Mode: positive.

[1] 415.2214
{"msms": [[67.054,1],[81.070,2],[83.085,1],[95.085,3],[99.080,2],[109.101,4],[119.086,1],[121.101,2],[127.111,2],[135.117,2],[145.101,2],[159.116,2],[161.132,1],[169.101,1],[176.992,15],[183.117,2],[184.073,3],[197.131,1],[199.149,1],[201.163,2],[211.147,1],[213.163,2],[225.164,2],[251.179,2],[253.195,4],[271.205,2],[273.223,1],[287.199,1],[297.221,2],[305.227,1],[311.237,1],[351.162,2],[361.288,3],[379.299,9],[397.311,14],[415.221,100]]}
Likely CPA(16:0/0:0), CCCCCCCCCCCCCCCC(=O)OCC1COP(=O)(O)O1 or a close isomer (C19H37O6P, [M+Na]+). Observed at 813 s.

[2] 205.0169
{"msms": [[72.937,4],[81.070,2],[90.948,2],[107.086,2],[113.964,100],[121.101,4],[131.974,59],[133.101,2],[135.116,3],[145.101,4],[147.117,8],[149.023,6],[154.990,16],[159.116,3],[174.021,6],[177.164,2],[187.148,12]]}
Reads as inorganic or metal-containing ion. Observed at 812 s.

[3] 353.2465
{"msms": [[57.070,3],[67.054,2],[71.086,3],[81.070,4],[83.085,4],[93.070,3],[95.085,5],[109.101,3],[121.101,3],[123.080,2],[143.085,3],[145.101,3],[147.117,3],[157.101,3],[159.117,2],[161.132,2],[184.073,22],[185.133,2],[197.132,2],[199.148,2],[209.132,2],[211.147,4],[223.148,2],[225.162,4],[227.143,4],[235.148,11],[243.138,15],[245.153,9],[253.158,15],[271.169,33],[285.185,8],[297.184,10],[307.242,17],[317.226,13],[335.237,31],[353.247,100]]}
Losses from the precursor: H2O to 335.237, 2 H2O to 317.226, CH2O2 to 307.242, C4H8 to 297.184. Fragments with one fitting formula: 161.132 C12H17+, 159.117 C12H15+, 157.101 C12H13+, 147.117 C11H15+, 145.101 C11H13+, 143.085 C11H11+, 123.080 C8H11O+, 121.101 C9H13+, 109.101 C8H13+, 95.085 C7H11+, 93.070 C7H9+, 83.085 C6H11+, 81.070 C6H9+, 71.086 C5H11+, 67.054 C5H7+, 57.070 C4H9+. Observed at 810 s.

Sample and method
Sample origin: Homo sapiens
Material: stool
Extract: lyophilized
Method: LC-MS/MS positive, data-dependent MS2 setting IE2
Treatment: omnivore diet
Title: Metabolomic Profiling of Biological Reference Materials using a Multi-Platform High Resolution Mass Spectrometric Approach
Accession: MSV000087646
